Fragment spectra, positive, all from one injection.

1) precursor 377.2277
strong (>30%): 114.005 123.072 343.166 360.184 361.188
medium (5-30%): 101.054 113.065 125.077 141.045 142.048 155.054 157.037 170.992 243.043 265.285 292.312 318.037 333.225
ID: By mass alone: 141.045 C9H5N2+. No formula scored well. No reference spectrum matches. RT = 14.1 min

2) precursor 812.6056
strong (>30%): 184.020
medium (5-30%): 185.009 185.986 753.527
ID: Ion formula probably C46H85NO8P+. The selected precursor is its M+2 isotope peak. RT = 19.7 min

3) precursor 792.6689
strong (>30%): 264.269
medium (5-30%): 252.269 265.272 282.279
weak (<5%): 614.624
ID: A weak lead: HexCer 42:2;O2, C48H91NO8, [M+H-H2O]+. RT = 23.2 min.
Peak formulas, by exact mass: 252.269 = C17H34N+; 264.269 = C18H34N+; 282.279 = C18H36NO+; 614.624 = C42H80NO+ (C6H10O6 lost)

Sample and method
Mass spectrometer: LTQ Velos ETD
Method: LC-MS/MS lipidomics positive mode
Run type: pooled QC
Data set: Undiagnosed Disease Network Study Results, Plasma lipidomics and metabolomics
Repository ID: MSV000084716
